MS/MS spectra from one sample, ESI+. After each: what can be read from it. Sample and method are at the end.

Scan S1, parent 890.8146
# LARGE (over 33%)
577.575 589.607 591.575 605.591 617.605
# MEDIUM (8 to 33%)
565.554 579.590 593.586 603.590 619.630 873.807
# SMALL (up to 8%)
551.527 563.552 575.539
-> Tentative composition C56H108NO6+. Retention 1720 s.

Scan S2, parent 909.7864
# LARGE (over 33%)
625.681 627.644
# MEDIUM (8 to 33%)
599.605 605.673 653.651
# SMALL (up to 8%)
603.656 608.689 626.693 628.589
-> Composition C57H106NaO6+; not identified further. A better scan would help confirm this. Retention 1724 s.

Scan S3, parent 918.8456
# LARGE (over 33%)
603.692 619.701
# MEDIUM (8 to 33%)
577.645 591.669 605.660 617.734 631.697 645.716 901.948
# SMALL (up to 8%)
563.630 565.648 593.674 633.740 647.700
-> Tentative composition C58H112NO6+. Retention 1739 s.
Peaks:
  605.660 = C42H85O+

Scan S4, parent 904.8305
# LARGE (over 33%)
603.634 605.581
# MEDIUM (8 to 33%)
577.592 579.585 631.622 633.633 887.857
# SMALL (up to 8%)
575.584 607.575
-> Composition C57H110NO6+; not identified further. A better scan would help confirm this. Some main peaks are unassigned, so the spectrum may be mixed. Retention 1736 s.

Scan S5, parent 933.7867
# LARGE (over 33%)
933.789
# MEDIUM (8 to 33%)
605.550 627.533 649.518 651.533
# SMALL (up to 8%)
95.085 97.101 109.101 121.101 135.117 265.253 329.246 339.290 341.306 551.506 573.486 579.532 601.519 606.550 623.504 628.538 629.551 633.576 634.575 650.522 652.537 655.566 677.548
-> Tentative composition C59H106NaO6+. Retention 1718 s.
Peaks:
  933.789 = precursor
  677.548 = C43H74NaO4+
  655.566 = C43H75O4+
  649.518 = C41H70NaO4+
  629.551 = C41H73O4+
  623.504 = C41H67O4+
  605.550 = C39H73O4+
  601.519 = C39H69O4+
  579.532 = C35H72NaO4+
  341.306 = C21H41O3+
  339.290 = C21H39O3+
  329.246 = C20H34NaO2+
  265.253 = C18H33O+
  135.117 = C10H15+
  121.101 = C9H13+
  109.101 = C8H13+
  97.101 = C7H13+
  95.085 = C7H11+

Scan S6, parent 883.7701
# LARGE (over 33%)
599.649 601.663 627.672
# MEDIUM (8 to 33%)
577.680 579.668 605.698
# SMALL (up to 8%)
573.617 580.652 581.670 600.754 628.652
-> Ion C55H104NaO6+, likely [M+Na]+ of C55H104O6; structure open. Likely class: Glycerolipids. A better scan would help confirm this. Retention 1731 s.
Peaks:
  605.698 = C43H89+
  601.663 = C43H85+
  599.649 = C43H83+

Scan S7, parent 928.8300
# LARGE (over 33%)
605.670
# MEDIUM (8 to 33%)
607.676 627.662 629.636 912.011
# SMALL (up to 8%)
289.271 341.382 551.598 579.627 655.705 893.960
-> Tentative composition C59H110NO6+. Retention 1721 s.

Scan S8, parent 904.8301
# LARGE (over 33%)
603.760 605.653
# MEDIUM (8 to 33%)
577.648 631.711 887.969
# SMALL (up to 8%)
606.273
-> Composition C57H110NO6+; not identified further. A better scan would help confirm this. Retention 1728 s.

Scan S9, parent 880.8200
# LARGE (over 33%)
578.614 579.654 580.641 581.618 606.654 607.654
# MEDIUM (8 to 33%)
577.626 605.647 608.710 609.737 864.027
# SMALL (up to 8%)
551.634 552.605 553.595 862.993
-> Tentative composition C55H108NO6+. What was isolated is the M+2 isotope of that ion. Retention 1734 s.

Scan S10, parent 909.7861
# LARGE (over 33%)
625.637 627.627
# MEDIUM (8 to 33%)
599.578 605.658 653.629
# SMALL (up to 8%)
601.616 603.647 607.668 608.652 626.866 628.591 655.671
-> Ion C57H106NaO6+, likely [M+Na]+ of C57H106O6; structure open. A better scan would help confirm this. Retention 1733 s.
Peaks:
  655.671 = C44H88NaO+
  627.627 = C40H83O4+
  605.658 = C42H85O+

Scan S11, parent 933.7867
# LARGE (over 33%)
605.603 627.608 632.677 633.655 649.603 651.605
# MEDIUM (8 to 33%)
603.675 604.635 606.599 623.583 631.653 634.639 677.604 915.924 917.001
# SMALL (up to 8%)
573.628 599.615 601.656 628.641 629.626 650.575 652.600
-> Ion C59H106NaO6+, likely [M+Na]+ of C59H106O6; structure open. A better scan would help confirm this. Retention 1718 s.
Peaks:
  677.604 = C41H82NaO5+
  633.655 = C43H85O2+
  627.608 = C43H79O2+
  605.603 = C44H77+
  599.615 = C42H79O+

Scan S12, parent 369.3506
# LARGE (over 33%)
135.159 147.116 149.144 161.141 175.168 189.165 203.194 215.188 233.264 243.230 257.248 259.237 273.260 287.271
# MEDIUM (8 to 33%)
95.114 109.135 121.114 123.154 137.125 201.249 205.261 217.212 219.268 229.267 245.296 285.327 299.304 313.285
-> Tentative composition C27H45+. A better scan would help confirm this. Some main peaks are unassigned, so the spectrum may be mixed. Retention 1719 s.

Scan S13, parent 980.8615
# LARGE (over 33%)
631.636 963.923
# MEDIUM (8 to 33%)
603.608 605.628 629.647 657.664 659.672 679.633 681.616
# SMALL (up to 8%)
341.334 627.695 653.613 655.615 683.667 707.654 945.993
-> Tentative composition C63H114NO6+. Retention 1722 s.

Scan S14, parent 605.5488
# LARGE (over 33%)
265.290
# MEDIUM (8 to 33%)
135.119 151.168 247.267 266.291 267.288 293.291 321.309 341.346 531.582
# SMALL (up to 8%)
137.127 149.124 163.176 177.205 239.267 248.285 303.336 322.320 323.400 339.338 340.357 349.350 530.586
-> Tentative composition C39H73O4+. Retention 1726 s.

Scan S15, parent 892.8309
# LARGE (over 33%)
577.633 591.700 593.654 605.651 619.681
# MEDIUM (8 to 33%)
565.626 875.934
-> Composition C56H110NO6+; not identified further. A better scan would help confirm this. Retention 1737 s.

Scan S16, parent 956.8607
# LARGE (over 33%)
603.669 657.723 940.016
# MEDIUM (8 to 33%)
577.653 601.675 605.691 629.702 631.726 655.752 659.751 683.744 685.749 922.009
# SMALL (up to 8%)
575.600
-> Tentative composition C61H114NO6+. Retention 1732 s.

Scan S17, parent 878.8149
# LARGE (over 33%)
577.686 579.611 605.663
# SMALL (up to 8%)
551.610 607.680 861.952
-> Tentative composition C55H108NO6+. A better scan would help confirm this. Retention 1732 s.

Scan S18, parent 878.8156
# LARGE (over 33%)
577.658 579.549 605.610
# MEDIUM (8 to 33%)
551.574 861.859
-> Tentative composition C55H108NO6+. Retention 1723 s.

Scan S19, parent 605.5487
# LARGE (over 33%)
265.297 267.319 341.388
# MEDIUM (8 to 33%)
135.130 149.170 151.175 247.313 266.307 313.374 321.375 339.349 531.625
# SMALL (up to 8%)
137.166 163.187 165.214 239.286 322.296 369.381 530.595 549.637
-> Tentative composition C39H73O4+. A better scan would help confirm this. Some main peaks are unassigned, so the spectrum may be mixed. Retention 1734 s.

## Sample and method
Organism: Homo sapiens
Instrument: LTQ Orbitrap Velos
This injection: method: lipidomics LC-MS/MS positive mode, LTQ Orbitrap Velos; extract: chloroform/methanol lipid phase (MPLEx); time: 72 h; material: hepatocarcinoma cell line cells; treatment: Ebola virus infection
Project: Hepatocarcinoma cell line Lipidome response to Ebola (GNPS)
Tags: omics, lipidomics, Ebola
Repository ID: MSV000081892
